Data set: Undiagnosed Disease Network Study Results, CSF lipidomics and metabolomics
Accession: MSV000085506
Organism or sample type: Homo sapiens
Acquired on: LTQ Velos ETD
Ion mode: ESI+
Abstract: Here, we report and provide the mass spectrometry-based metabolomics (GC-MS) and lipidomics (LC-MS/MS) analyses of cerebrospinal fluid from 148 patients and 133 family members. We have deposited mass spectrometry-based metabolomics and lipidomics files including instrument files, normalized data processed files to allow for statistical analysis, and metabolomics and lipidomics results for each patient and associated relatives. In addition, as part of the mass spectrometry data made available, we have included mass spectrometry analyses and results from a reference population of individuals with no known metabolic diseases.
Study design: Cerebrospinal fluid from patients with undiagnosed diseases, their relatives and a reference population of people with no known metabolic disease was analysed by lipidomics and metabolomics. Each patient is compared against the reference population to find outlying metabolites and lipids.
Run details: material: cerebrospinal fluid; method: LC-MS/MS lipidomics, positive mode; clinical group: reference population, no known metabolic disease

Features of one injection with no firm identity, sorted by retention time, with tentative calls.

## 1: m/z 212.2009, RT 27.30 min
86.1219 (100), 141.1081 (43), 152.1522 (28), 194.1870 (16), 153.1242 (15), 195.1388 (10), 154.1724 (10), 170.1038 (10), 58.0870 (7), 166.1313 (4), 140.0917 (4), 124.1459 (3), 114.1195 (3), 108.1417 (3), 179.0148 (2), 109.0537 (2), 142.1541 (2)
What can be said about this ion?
Tentative composition C13H26NO+. A better scan would help confirm this. Much of the strong signal is not assigned to this ion.

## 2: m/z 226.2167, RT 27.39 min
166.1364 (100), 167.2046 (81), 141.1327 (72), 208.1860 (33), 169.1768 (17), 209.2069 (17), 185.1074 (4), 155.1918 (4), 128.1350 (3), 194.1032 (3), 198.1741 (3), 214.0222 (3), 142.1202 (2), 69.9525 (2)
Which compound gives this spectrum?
Tentative composition C14H28NO+. A better scan would help confirm this.

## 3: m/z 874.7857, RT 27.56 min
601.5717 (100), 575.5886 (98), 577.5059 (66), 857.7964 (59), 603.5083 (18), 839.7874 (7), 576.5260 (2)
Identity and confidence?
Tentative composition C55H104NO6+.

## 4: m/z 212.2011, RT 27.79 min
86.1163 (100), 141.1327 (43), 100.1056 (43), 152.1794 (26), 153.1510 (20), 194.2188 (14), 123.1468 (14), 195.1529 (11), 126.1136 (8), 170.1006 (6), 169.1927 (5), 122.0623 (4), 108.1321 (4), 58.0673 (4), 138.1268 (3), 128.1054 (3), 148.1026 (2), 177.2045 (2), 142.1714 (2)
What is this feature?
Tentative composition C13H26NO+. A better scan would help confirm this. Much of the strong signal is not assigned to this ion.

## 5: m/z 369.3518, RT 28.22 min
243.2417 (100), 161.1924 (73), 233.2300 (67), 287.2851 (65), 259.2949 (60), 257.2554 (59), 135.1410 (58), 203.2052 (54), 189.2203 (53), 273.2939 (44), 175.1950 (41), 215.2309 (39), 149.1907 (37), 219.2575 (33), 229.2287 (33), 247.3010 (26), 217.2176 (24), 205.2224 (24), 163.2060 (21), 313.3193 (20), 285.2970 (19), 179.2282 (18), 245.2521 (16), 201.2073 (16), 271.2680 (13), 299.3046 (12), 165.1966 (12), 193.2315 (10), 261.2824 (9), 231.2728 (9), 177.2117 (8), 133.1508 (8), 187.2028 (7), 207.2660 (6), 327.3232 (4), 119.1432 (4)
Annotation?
Tentative composition C27H45+. A better scan would help confirm this. Much of the strong signal is not assigned to this ion.

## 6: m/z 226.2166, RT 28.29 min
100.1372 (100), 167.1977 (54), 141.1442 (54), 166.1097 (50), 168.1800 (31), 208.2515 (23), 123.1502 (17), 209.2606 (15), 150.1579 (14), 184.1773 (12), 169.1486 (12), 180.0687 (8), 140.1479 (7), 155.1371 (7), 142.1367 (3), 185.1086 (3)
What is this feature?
Tentative composition C14H28NO+. A better scan would help confirm this. Much of the strong signal is not assigned to this ion.

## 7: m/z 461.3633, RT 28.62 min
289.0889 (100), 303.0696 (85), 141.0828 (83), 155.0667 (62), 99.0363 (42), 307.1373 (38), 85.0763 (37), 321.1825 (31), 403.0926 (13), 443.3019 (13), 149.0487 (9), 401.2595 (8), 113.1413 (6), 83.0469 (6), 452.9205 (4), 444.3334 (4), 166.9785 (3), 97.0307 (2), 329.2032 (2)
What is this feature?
Tentative composition C29H49O4+. This ion alone may not settle the call. Much of the strong signal is not assigned to this ion.

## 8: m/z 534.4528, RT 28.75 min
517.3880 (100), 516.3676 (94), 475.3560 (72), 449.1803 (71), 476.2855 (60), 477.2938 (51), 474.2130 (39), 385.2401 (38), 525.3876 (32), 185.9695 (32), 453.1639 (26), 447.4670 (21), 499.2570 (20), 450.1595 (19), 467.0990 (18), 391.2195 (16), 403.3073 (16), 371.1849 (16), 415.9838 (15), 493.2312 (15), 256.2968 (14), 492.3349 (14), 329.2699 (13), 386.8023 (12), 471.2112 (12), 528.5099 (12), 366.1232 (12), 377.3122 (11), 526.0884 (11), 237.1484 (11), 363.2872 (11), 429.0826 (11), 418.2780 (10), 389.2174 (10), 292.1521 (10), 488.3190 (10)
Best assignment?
Tentative composition C33H60NO4+. A better scan would help confirm this. Much of the strong signal is not assigned to this ion.
